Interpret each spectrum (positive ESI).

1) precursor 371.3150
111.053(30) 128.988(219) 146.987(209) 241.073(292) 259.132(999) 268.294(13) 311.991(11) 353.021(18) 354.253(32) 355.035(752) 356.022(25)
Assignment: The ion is C22H43O4+. A better scan would help confirm this. Some main peaks are unassigned, so the spectrum may be mixed. Retention time: 2.3 min.

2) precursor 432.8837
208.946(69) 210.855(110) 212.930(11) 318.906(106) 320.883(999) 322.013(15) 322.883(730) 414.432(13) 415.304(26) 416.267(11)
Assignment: Reads as inorganic or metal-containing ion. A better scan would help confirm this. Retention time: 2.3 min.

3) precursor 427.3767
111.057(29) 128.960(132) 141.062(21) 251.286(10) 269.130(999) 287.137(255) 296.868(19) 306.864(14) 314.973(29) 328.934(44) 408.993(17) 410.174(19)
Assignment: Ion formula probably C26H51O4+. A better scan would help confirm this. Some main peaks are unassigned, so the spectrum may be mixed. Retention time: 2.4 min.

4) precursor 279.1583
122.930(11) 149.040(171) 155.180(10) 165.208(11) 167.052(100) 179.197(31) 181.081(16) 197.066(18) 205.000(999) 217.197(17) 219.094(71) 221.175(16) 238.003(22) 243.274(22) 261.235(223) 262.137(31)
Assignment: Ion formula probably C16H23O4+. A better scan would help confirm this. Some main peaks are unassigned, so the spectrum may be mixed. Retention time: 2.4 min.

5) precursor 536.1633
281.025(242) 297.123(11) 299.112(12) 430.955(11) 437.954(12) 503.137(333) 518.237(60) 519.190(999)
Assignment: Reads as siloxane background ion. A better scan would help confirm this. Retention time: 2.5 min.

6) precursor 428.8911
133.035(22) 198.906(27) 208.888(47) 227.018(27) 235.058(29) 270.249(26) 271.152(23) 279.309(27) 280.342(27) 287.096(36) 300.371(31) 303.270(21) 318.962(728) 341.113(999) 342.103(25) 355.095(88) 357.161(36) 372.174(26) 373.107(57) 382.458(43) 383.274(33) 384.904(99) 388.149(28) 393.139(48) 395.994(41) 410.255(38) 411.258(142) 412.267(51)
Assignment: The ion is C9H16Cl6O4P+. A better scan would help confirm this. Retention time: 2.6 min.

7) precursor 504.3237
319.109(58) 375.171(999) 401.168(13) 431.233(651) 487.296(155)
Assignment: Ion formula probably C29H47NO4P+. Retention time: 2.6 min.
Candidates for C29H43O4P [M+NH4]+, with the chance of each: CC(C)(C)c1cc2c(c(C(C)(C)C)c1)OP(=O)(O)Oc1c(cc(C(C)(C)C)cc1C(C)(C)C)C2, p=0.29; something else, p=0.71
Assigned peaks: 319.109 C17H20O4P+ (C12H27N lost); 375.171 C21H28O4P+ (C8H19N lost); 431.233 C25H36O4P+ (C4H11N lost); 487.296 C29H44O4P+ (NH3 lost)

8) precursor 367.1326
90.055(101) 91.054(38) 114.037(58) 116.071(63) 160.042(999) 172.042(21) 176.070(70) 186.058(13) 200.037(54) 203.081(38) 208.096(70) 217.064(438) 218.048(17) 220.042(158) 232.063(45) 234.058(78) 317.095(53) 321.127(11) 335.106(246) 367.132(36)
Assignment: [M+H]+ of C17H22N2O5S, probably COC(=O)C(NC(=O)Cc1ccccc1)C1NC(C(=O)O)C(C)(C)S1. Likely class: Carboxylic acids and derivatives. Retention time: 2.6 min.
Candidates for C17H22N2O5S [M+H]+, with the chance of each: COC(=O)C(NC(=O)Cc1ccccc1)C1NC(C(=O)O)C(C)(C)S1, p=0.72; something else, p=0.28
Assigned peaks: 90.055 C3H8NO2+; 114.037 C5H8NS+; 116.071 C5H10NO2+; 160.042 C6H10NO2S+ (piece *C1NC(C(=O)O)C(C)(C)S1); 176.070 C10H10NO2+ (C7H13NO3S lost); 200.037 C8H10NO3S+ (C9H13NO2 lost); 208.096 C11H14NO3+ (piece *C(NC(=O)Cc1ccccc1)C(=O)OC); 220.042 C11H10NO2S+ (C6H13NO3 lost); 232.063 C9H14NO4S+ (piece *C(C(=O)OC)C1NC(C(=O)O)C(C)(C)S1); 234.058 C12H12NO2S+ (C5H11NO3 lost); 317.095 C16H17N2O3S+ (CH6O2 lost); 335.106 C16H19N2O4S+ (CH4O lost); 367.132 C17H23N2O5S+ (precursor)

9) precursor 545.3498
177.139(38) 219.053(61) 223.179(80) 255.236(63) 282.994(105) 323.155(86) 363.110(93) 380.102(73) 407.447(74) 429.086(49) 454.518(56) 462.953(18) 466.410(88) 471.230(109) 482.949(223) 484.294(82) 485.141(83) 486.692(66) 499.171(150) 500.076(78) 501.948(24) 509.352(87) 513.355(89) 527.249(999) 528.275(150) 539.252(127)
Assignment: Ion formula probably C31H50N2O4P+. This ion alone may not settle the call. Some main peaks are unassigned, so the spectrum may be mixed. Retention time: 2.6 min.

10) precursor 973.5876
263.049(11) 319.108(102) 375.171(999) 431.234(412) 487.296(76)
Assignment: Ion formula probably C58H87O8P2+. Retention time: 2.7 min.
Candidates for C29H43O4P [2M+H]+, with the chance of each: CC(C)(C)c1cc2c(c(C(C)(C)C)c1)OP(=O)(O)Oc1c(cc(C(C)(C)C)cc1C(C)(C)C)C2, p=0.30; something else, p=0.70

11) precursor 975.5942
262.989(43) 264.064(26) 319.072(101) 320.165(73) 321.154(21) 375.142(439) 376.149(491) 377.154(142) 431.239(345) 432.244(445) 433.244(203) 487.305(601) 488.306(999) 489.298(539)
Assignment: Ion formula probably C58H87O8P2+. The selected precursor is its M+2 isotope peak. Retention time: 2.7 min.

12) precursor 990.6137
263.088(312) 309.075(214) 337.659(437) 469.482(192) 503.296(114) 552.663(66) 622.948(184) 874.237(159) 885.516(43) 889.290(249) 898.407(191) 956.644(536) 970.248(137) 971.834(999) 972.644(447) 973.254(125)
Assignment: Ion formula probably C58H90NO8P2+. This ion alone may not settle the call. Some main peaks are unassigned, so the spectrum may be mixed. Retention time: 2.7 min.

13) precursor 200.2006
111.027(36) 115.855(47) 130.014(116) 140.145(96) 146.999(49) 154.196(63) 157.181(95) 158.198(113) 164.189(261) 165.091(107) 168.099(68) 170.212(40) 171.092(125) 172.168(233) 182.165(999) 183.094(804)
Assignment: Ion formula probably C12H26NO+. Some main peaks are unassigned, so the spectrum may be mixed. Retention time: 3.1 min.

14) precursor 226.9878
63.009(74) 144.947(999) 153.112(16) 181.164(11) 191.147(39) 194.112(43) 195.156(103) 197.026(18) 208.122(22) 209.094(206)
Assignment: Likely salt cluster ion: C4H7O5Na4+. A better scan would help confirm this. Retention time: 3.2 min.

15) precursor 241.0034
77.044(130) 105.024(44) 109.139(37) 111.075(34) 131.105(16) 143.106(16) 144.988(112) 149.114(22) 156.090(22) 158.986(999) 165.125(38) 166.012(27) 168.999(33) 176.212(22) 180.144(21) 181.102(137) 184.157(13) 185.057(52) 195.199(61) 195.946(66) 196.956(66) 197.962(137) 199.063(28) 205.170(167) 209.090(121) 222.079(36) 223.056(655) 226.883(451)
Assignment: Reads as inorganic or metal-containing ion. A better scan would help confirm this. Retention time: 3.3 min.

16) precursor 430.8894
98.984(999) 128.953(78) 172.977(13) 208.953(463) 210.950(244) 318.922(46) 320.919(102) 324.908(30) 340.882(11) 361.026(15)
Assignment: Reads as inorganic or metal-containing ion. Retention time: 3.3 min.

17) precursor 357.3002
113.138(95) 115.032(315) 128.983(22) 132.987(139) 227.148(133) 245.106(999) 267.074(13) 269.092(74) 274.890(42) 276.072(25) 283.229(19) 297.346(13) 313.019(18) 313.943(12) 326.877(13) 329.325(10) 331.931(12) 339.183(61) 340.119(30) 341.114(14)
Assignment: Ion formula probably C21H41O4+. A better scan would help confirm this. Some main peaks are unassigned, so the spectrum may be mixed. Retention time: 3.3 min.

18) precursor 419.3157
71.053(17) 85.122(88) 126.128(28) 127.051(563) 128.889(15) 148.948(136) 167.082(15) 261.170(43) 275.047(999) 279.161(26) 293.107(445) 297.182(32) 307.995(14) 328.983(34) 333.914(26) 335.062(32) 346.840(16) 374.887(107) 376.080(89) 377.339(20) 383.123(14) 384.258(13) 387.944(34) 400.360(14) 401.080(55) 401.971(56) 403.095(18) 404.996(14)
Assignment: Ion formula probably C26H43O4+. A better scan would help confirm this. Some main peaks are unassigned, so the spectrum may be mixed. Retention time: 3.4 min.

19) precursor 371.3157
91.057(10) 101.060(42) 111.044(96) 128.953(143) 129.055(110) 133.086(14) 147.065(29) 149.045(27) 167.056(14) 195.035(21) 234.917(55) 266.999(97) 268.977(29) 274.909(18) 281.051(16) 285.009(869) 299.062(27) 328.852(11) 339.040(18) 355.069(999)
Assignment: Reads as siloxane background ion. Retention time: 3.4 min.

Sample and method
Source: Homo sapiens
Acquired on: LTQ Orbitrap Velos
Study design: Human Calu-3 lung cells were infected with pandemic H1N1 influenza virus (Cal04) or mock-infected, and lipids were profiled over a time course. Five biological replicates per condition and time point were collected.
Treatment: pandemic H1N1 influenza virus (Cal04)
Extract: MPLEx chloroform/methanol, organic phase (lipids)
Strain: Calu-3
Time: 24 h
Method: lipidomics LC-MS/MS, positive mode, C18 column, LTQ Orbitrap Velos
Material: cultured lung cells, lipid extract
Title: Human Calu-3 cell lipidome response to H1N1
Tags: omics, lipidomics, H7N9
